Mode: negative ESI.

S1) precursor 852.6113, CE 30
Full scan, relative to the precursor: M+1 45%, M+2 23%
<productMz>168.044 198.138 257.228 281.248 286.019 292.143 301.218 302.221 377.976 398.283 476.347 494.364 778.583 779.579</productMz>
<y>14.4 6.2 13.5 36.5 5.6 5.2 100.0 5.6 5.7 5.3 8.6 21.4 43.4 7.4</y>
<ann>"C4H11NO4P-" "" "" "C18H33O2-" "" "" "C20H29O2-" "" "" "C22H41NO3P-" "" "" "" ""</ann>
Interpretation: Composition C48H87NO9P-; not identified further. Estimated probability 0.97. RT = 815 s

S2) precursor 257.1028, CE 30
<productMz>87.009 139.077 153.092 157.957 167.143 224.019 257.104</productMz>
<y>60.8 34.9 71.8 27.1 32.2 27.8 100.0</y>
<ann>"C3H3O3- (loss of C9H14O3)" "" "C9H13O2- (loss of C3H4O4)" "" "" "" "C12H17O6- (precursor)"</ann>
Interpretation: Best ion formula, uncertain: C12H17O6-. Estimated probability 0.65. The spectrum may be mixed. RT = 815 s

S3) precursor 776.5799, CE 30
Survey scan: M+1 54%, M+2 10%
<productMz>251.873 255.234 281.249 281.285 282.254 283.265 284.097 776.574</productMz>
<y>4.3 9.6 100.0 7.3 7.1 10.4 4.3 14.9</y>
<ann>"" "C16H31O2-" "C18H33O2-" "C19H37O-" "" "" "" "C42H83NO9P- (precursor)"</ann>
Interpretation: Best ion formula, uncertain: C42H83NO9P-. Estimated probability 0.59. RT = 815 s

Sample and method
Organism: Caenorhabditis elegans
Acquired on: Thermo Orbitrap ID-X Tribrid
Time: day 1 adult
Material: whole worms (day 1 adults)
Genotype: wild type
Medium: NGM plates with OP50, 51 mM NaCl
Method: negative mode lipidomics, C18
Run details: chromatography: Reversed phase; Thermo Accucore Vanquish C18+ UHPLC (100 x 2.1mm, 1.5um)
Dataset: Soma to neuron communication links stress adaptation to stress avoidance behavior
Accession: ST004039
